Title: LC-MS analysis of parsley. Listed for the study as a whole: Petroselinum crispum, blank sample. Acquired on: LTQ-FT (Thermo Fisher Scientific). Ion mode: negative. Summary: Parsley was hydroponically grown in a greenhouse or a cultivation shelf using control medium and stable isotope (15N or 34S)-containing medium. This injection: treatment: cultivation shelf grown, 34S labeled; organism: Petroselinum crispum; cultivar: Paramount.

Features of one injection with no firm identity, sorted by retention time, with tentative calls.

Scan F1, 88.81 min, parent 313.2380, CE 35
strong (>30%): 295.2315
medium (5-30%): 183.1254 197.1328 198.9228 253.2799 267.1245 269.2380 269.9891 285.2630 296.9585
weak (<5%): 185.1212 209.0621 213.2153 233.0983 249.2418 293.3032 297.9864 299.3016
Ion formula probably C18H33O4-.

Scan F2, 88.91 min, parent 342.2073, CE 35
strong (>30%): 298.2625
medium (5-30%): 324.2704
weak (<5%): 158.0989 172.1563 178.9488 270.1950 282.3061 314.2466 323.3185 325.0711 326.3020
Ion formula probably C21H28NO3-. A better scan would help confirm this. Some main peaks are unassigned, so the spectrum may be mixed.

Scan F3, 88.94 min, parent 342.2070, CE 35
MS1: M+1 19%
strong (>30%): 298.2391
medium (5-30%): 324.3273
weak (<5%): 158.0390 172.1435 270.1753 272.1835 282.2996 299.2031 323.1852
Ion formula probably C21H28NO3-. A better scan would help confirm this. Some main peaks are unassigned, so the spectrum may be mixed.

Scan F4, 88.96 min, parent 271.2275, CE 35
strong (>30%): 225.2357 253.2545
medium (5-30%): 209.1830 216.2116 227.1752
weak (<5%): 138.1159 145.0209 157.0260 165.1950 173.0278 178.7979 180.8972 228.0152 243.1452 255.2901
Ion formula probably C16H31O3-. Some main peaks are unassigned, so the spectrum may be mixed.

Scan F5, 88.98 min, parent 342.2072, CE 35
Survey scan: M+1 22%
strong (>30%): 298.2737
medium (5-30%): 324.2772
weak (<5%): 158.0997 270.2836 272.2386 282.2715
Ion formula probably C21H28NO3-. A better scan would help confirm this. Some main peaks are unassigned, so the spectrum may be mixed.

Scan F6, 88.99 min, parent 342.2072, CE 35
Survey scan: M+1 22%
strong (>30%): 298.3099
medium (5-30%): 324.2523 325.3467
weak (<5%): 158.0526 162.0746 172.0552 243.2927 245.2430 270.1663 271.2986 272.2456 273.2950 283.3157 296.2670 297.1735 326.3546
Ion formula probably C21H28NO3-. A better scan would help confirm this. Some main peaks are unassigned, so the spectrum may be mixed.

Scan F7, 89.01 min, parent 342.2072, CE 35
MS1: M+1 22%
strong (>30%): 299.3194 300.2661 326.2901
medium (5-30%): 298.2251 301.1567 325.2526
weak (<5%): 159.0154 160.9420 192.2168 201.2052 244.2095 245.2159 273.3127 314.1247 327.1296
Ion formula probably C21H28NO3-. A better scan would help confirm this. Some main peaks are unassigned, so the spectrum may be mixed.

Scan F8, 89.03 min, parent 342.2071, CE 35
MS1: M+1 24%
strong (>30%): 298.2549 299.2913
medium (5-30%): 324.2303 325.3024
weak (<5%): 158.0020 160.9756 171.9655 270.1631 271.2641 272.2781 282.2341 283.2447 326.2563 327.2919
Ion formula probably C21H28NO3-. A better scan would help confirm this. Some main peaks are unassigned, so the spectrum may be mixed.
